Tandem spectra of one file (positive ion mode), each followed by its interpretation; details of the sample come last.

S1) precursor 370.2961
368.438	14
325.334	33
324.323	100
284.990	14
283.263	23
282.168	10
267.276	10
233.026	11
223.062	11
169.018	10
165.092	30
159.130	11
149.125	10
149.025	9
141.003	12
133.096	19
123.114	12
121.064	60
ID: Best ion formula, uncertain: C21H40NO4+. This scan alone may not settle the call. Some main peaks are unassigned, so the spectrum may be mixed. Elutes at 752 s.

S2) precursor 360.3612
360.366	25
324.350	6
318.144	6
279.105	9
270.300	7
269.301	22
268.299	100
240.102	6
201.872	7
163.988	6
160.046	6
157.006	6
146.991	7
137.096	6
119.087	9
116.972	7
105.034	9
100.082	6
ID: [M]+ of C25H46N; a weak lead is Cetalkonium, CCCCCCCCCCCCCCCC[N+](C)(C)Cc1ccccc1 or something close to it. Confidence 0.56. Elutes at 758 s.
Possible structures for C25H46N [M]+ (probability): Cetalkonium, CCCCCCCCCCCCCCCC[N+](C)(C)Cc1ccccc1 (0.56); not listed (0.44)
Peak assignments: 119.087 C9H11+; 268.299 C18H38N+; 360.366 precursor

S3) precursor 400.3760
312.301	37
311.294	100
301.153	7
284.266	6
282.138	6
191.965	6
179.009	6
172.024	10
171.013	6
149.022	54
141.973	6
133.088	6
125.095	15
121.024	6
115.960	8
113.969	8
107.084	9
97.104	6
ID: Best ion formula, uncertain: C24H50NO3+. This scan alone may not settle the call. Confidence 0.74. Elutes at 763 s.
Peak assignments: 107.084 C8H11+; 125.095 C8H13O+; 311.294 C20H39O2+

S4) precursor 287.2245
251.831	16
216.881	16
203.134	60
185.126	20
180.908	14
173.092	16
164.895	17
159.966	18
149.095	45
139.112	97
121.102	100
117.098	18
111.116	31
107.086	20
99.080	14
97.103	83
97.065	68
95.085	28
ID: Best ion formula, uncertain: C16H31O4+. This scan alone may not settle the call. Some main peaks are unassigned, so the spectrum may be mixed. Elutes at 768 s.

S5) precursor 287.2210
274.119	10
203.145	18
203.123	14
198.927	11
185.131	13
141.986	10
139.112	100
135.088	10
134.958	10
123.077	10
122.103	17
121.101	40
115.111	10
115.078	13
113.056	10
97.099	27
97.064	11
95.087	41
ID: Best ion formula, uncertain: C16H31O4+. Confidence 0.80. Elutes at 769 s.
Possible structures for C16H30O4 [M+H]+ (probability): Diisopropyl sebacate, CC(C)OC(=O)CCCCCCCCC(=O)OC(C)C (0.10); 1-O-ethyl 10-O-(2-methylpropyl) decanedioate, CCOC(=O)CCCCCCCCC(=O)OCC(C)C (0.07); not listed (0.83)
Peak assignments: 95.087 C7H11+; 97.064 C6H9O+; 115.111 C7H15O+; 121.101 C9H13+; 139.112 C9H15O+; 185.131 C14H17+; 203.145 C14H19O+

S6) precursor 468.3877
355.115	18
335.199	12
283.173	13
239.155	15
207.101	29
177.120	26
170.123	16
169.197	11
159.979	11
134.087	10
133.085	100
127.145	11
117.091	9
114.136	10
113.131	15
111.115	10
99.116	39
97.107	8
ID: Likely formula C24H50O7 ([M+NH4]+, ion C24H54NO7+). Confidence 0.74. Elutes at 769 s.
Possible structures for C24H50O7 [M+NH4]+ (probability): Hexaethylene glycol monododecyl ether, CCCCCCCCCCCCOCCOCCOCCOCCOCCOCCO (0.45); CC(C)CC(C)CC(OCCOCCOCCOCCOCCOCCO)C(C)(C)C (0.04); CCCCCCCCCCCCC(O)COCCOCCOCCOCCOCCO (0.04); not listed (0.47)
Peak assignments: 99.116 C7H15+; 113.131 C8H17+; 117.091 C6H13O2+; 169.197 C12H25+; 283.173 C12H27O7+

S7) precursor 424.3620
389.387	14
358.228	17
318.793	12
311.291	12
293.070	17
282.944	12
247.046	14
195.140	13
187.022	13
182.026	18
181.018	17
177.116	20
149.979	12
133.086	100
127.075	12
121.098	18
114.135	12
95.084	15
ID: [M+NH4]+ of C22H46O6; a weak lead is Laureth-5, CCCCCCCCCCCCOCCOCCOCCOCCOCCO or something close to it. Some main peaks are unassigned, so the spectrum may be mixed. Elutes at 770 s.

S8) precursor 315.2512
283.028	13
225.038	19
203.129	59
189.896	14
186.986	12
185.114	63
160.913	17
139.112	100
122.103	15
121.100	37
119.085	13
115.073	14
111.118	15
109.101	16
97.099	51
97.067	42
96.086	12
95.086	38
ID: The ion is C18H35O4+. Some main peaks are unassigned, so the spectrum may be mixed. Elutes at 774 s.

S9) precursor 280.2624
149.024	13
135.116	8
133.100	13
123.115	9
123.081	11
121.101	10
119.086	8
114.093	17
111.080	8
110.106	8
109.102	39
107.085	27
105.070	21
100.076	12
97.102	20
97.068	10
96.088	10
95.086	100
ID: Best ion formula, uncertain: C18H34NO+. Confidence 0.85. Elutes at 775 s.
Peak assignments: 95.086 C7H11+; 97.102 C7H13+; 100.076 C5H10NO+; 105.070 C8H9+; 107.085 C8H11+; 109.102 C8H13+; 111.080 C7H11O+; 114.093 C6H12NO+; 119.086 C9H11+; 121.101 C9H13+; 123.081 C8H11O+; 123.115 C9H15+; 133.100 C10H13+; 135.116 C10H15+

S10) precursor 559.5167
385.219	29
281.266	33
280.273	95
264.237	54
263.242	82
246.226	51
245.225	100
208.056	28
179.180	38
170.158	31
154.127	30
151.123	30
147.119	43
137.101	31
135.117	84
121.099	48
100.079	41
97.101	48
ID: The ion is C36H67N2O2+. This scan alone may not settle the call. Some main peaks are unassigned, so the spectrum may be mixed. Elutes at 777 s.

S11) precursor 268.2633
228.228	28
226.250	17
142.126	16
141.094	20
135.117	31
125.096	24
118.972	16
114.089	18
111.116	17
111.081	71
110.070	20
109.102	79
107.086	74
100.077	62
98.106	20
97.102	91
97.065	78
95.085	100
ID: Best ion formula, uncertain: C17H34NO+. Confidence 0.57. Elutes at 787 s.
Peak assignments: 95.085 C7H11+; 97.065 C6H9O+; 97.102 C7H13+; 100.077 C5H10NO+; 107.086 C8H11+; 109.102 C8H13+; 111.081 C7H11O+; 111.116 C8H15+; 125.096 C8H13O+; 135.117 C10H15+

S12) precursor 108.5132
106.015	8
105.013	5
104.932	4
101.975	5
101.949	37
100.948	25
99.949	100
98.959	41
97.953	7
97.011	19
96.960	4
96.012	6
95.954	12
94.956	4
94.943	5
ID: Likely inorganic or metal-containing ion. Confidence 0.80. Elutes at 791 s.

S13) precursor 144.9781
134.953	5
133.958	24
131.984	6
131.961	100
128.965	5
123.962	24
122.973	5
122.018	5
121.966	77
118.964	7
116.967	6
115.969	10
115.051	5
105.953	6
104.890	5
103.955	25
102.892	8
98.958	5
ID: Likely inorganic or metal-containing ion. Confidence 0.80. Elutes at 792 s.

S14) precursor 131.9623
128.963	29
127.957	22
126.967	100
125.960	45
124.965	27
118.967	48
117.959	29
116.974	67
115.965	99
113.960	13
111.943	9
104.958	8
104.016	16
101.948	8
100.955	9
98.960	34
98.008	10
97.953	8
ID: Likely inorganic or metal-containing ion. Confidence 0.80. Elutes at 793 s.

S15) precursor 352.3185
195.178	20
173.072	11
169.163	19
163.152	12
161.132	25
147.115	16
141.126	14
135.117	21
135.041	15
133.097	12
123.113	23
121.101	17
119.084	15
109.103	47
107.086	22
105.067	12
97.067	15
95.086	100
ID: Best ion formula, uncertain: C22H42NO2+. Confidence 0.57. Elutes at 795 s.
Peak assignments: 95.086 C7H11+; 107.086 C8H11+; 109.103 C8H13+; 119.084 C9H11+; 121.101 C9H13+; 135.117 C10H15+; 141.126 C9H17O+; 147.115 C11H15+; 161.132 C12H17+

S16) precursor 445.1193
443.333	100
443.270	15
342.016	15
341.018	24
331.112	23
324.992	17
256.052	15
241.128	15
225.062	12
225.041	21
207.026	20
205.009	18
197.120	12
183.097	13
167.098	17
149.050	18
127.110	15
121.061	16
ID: Best ion formula, uncertain: C23H20F3N2O2S+. Another ion of the same compound would help confirm this. Confidence 0.89. Elutes at 799 s.
Peak assignments: 127.110 C8H15O+; 149.050 C8H6FN2+; 341.018 C17H7F2N2O2S+; 342.016 C18H7F3NOS+

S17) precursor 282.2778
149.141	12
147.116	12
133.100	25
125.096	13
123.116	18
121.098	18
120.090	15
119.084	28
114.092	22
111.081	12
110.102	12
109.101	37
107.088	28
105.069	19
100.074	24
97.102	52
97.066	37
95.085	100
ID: Likely formula C18H35NO ([M+H]+, ion C18H36NO+). Confidence 0.71. Elutes at 802 s.
Peak assignments: 95.085 C7H11+; 97.066 C6H9O+; 97.102 C7H13+; 100.074 C5H10NO+; 105.069 C8H9+; 109.101 C8H13+; 111.081 C7H11O+; 114.092 C6H12NO+; 119.084 C9H11+; 123.116 C9H15+; 125.096 C8H13O+; 133.100 C10H13+; 147.116 C11H15+

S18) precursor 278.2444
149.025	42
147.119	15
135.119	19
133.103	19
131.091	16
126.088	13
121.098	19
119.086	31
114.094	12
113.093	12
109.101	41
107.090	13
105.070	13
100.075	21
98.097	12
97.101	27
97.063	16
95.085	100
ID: A weak lead: FA 15:0 amide of methylamine, C16H33NO, [M+Na]+. Another ion of the same compound would help confirm this. Confidence 0.51. Elutes at 804 s.
Peak assignments: 95.085 C7H11+; 97.101 C7H13+; 98.097 C6H12N+; 100.075 C5H10NO+; 109.101 C8H13+; 126.088 C5H13NNaO+

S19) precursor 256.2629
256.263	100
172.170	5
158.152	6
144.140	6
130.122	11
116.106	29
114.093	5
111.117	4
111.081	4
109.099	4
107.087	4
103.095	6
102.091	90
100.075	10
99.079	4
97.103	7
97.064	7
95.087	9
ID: Likely formula C16H33NO ([M+H]+, ion C16H34NO+). Class: Fatty Acyls. Confidence 0.97. Elutes at 805 s.
Possible structures for C16H33NO [M+H]+ (probability): Palmitamide, CCCCCCCCCCCCCCCC(N)=O (0.10); N,N-dimethyltetradecanamide, CCCCCCCCCCCCCC(=O)N(C)C (0.05); N-methylpentadecanamide, CCCCCCCCCCCCCCC(=O)NC (0.04); not listed (0.81)
Peak assignments: 95.087 C7H11+; 97.064 C6H9O+; 99.079 C6H11O+; 100.075 C5H10NO+; 102.091 C5H12NO+; 107.087 C8H11+; 111.081 C7H11O+; 111.117 C8H15+; 116.106 C6H14NO+; 130.122 C7H16NO+; 144.140 C8H18NO+; 172.170 C10H22NO+; 256.263 precursor

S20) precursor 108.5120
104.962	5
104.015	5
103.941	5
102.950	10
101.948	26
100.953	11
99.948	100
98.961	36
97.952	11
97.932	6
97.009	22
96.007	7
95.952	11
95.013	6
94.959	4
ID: Likely inorganic or metal-containing ion. Confidence 0.80. Elutes at 808 s.

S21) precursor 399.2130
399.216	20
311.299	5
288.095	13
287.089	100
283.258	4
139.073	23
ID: Best ion formula, uncertain: C22H32NaO5+. This scan alone may not settle the call. Confidence 0.84. Elutes at 815 s.
Peak assignments: 139.073 C6H12NaO2+; 287.089 C14H16NaO5+; 399.216 precursor

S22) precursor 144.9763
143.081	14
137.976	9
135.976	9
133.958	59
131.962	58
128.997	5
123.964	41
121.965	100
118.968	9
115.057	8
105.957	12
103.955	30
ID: Likely inorganic or metal-containing ion. Confidence 0.80. Elutes at 821 s.

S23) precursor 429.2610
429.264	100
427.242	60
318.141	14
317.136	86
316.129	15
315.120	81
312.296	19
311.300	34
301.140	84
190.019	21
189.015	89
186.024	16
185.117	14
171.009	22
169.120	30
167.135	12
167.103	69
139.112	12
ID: Best ion formula, uncertain: C24H38NaO5+. Confidence 0.84. Elutes at 823 s.
Peak assignments: 139.112 C9H15O+; 167.103 C8H16NaO2+; 189.015 C8H6NaO4+; 301.140 C16H22NaO4+; 315.120 C16H20NaO5+; 317.136 C16H22NaO5+; 429.264 precursor

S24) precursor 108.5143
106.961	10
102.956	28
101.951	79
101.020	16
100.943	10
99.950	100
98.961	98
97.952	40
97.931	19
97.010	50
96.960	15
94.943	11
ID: Likely inorganic or metal-containing ion. Confidence 0.80. Elutes at 824 s.

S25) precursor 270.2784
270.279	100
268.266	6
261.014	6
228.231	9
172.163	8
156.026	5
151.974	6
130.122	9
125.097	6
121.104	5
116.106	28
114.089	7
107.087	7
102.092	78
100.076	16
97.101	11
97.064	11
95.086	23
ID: Best ion formula, uncertain: C17H36NO+. Confidence 0.79. Elutes at 825 s.
Possible structures for C17H35NO [M+H]+ (probability): N,N-dimethylpentadecanamide, CCCCCCCCCCCCCCC(=O)N(C)C (0.33); Capsi-amide, CC(=O)NCCCCCCCCCCCCC(C)C (0.03); not listed (0.64)
Peak assignments: 95.086 C7H11+; 97.064 C6H9O+; 97.101 C7H13+; 100.076 C5H10NO+; 102.092 C5H12NO+; 107.087 C8H11+; 116.106 C6H14NO+; 125.097 C8H13O+; 130.122 C7H16NO+; 228.231 C14H30NO+; 270.279 precursor

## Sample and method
Organism: Penicillium solitum
Acquired on: compact
Preparation in this study: Cultures grown on Cheese Curd Agar, extracted with acetonitrile, analysed by LC-MS/MS on a Bruker compact instrument.
Sample: genotype: wild type; method: LC-MS/MS, Bruker compact; medium: Cheese Curd Agar; extract: acetonitrile
Data set: 20200304 WT laeA P.solitum extracts
Tags: fungi, laeA
Accession: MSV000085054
